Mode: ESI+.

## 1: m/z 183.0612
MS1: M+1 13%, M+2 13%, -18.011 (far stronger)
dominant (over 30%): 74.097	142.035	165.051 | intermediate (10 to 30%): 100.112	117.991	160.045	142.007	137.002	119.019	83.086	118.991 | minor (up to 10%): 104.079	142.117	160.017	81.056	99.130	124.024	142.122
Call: Precursor loses H2O to 165.051. Fragments with one fitting formula: 83.086 C6H11+. No formula scored well. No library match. tR 223 s. Energy setting: 35.

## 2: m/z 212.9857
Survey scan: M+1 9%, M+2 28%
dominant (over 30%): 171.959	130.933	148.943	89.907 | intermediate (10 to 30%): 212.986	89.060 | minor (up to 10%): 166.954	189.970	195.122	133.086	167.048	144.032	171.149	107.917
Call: Reads as inorganic or metal-containing ion. tR 224 s. Energy setting: 35.

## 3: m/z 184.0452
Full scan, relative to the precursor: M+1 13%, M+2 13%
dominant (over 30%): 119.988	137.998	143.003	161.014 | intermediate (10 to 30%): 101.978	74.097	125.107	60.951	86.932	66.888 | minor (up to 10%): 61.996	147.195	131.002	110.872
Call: No formula scored well. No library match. tR 225 s. Energy setting: 35.

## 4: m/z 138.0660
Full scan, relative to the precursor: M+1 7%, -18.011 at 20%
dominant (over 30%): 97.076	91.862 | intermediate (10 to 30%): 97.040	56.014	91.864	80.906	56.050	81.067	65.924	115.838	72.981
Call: Best ion formula, uncertain: C6H8N3O+. The call may need more than this one scan. tR 225 s. Energy setting: 35.

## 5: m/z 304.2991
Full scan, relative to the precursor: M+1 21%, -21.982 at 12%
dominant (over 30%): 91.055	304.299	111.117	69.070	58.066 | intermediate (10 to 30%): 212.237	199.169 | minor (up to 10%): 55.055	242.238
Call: Likely Benzododecinium, CCCCCCCCCCCC[N+](C)(C)Cc1ccccc1 or a close isomer (C21H38N, [M]+). Class: Benzene and substituted derivatives. tR 225 s. Energy setting: 35.
Assigned peaks: 58.066 = C3H8N+; 69.070 = C5H9+; 91.055 = C7H7+; 111.117 = C8H15+; 212.237 = C14H30N+ (C7H8 lost); 304.299 = precursor
Chance of each structure for C21H38N [M]+: Benzododecinium, CCCCCCCCCCCC[N+](C)(C)Cc1ccccc1 (90%); other (10%)

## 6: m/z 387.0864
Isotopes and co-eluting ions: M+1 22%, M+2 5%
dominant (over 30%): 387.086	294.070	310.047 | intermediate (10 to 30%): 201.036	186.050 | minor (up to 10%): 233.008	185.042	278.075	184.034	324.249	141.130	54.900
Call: Best ion formula, uncertain: C24H19OS2+. Class: Benzene and substituted derivatives. tR 227 s. Energy setting: 35.
Assigned peaks: 185.042 = C12H9S+; 186.050 = C12H10S+•; 201.036 = C12H9OS+; 233.008 = C12H9OS2+; 278.075 = C18H14OS+•; 310.047 = C18H14OS2+•; 387.086 = precursor

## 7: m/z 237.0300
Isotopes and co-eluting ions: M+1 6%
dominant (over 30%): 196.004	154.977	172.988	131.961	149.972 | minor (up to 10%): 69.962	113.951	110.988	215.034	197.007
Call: Reads as inorganic or metal-containing ion. tR 227 s. Energy setting: 35.

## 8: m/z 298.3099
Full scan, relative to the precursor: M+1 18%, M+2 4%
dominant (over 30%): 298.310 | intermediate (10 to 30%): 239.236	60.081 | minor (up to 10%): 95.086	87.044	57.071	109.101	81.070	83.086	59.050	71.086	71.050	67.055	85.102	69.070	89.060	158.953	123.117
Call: C19H40NO+; most likely C19H40NO as [M]+. No structure assigned. tR 228 s. Energy setting: 35.
Assigned peaks: 57.071 = C4H9+; 59.050 = C3H7O+; 60.081 = C3H10N+; 67.055 = C5H7+; 69.070 = C5H9+; 71.050 = C4H7O+; 71.086 = C5H11+; 81.070 = C6H9+; 83.086 = C6H11+; 85.102 = C6H13+; 95.086 = C7H11+; 109.101 = C8H13+; 123.117 = C9H15+; 239.236 = C16H31O+ (C3H9N lost); 298.310 = precursor
Chance of each structure for C19H40NO [M]+: CCCCCCCCCCCCC(=O)CCC[N+](C)(C)C (in silico) (15%); trimethyl(5-oxohexadecyl)azanium, CCCCCCCCCCCC(=O)CCCC[N+](C)(C)C (5%); other (80%)

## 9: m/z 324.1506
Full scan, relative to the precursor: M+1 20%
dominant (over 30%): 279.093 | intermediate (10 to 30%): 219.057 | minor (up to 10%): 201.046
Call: Best ion formula, uncertain: C20H23NOP+. tR 229 s. Energy setting: 35.
Assigned peaks: 201.046 = C12H10OP+; 279.093 = C18H16OP+ (C2H7N lost)

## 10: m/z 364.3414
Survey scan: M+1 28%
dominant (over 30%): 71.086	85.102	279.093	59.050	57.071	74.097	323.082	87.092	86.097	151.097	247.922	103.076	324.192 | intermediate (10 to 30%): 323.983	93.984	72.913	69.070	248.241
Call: Fragments with one fitting formula: 103.076 C5H11O2+, 87.092 C4H11N2+, 86.097 C5H12N+, 85.102 C6H13+, 74.097 C4H12N+, 71.086 C5H11+, 69.070 C5H9+, 59.050 C3H7O+, 57.071 C4H9+. No formula scored well. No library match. tR 229 s. Energy setting: 35.

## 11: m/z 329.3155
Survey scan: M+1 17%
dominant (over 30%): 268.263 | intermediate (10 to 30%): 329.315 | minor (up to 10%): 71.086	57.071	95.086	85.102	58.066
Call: Likely N,N-dimethyl-3-(tetradecanoylamino)propan-1-amine oxide, CCCCCCCCCCCCCC(=O)NCCC[N+](C)(C)[O-] or a close isomer (C19H40N2O2, [M+H]+). Class: Fatty Acyls. tR 230 s. Energy setting: 35.
Assigned peaks: 57.071 = C4H9+; 71.086 = C5H11+; 268.263 = C17H34NO+ (C2H7NO lost); 329.315 = precursor
Chance of each structure for C19H40N2O2 [M+H]+: N,N-dimethyl-3-(tetradecanoylamino)propan-1-amine oxide, CCCCCCCCCCCCCC(=O)NCCC[N+](C)(C)[O-] (70%); other (30%)

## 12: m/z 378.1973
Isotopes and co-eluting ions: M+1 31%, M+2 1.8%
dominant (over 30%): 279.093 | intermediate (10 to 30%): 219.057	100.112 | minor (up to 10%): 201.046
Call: Fragments with one fitting formula: 100.112 C6H14N+. Tentative formulas, best first: C23H25FN3O+, score 0.09. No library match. tR 230 s. Energy setting: 35.

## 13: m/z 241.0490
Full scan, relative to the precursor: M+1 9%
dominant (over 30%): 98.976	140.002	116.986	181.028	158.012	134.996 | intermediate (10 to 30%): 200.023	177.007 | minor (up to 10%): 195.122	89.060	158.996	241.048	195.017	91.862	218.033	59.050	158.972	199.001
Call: Probably not a sample metabolite as such: calcium adduct ion, CaC8H13N2O4+. tR 231 s. Energy setting: 35.

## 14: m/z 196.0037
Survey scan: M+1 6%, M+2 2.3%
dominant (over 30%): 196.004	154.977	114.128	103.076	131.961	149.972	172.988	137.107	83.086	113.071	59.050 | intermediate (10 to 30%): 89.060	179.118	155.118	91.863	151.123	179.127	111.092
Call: Reads as inorganic or metal-containing ion. This scan alone may not settle the call. tR 232 s. Energy setting: 35.

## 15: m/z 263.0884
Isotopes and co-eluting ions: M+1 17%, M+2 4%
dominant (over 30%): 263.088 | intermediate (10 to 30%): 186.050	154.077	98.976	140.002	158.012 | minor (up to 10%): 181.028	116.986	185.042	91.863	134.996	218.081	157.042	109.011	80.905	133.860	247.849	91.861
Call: Best ion formula, uncertain: C18H15S+. tR 233 s. Energy setting: 35.

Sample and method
Mass spectrometer: Thermo Q Exactive Orbitrap
Study design: Retinal metabolite changes in transgenic Xenopus laevis after optic nerve crush injury, compared with sham surgery and uninjured contralateral controls. Retinas were sampled 12 and 27 days after injury, with pooled retinas per sample.
Run type: blank
Title: Metabolomic analysis of Axon Regeneration in Xenopus laevis Retina
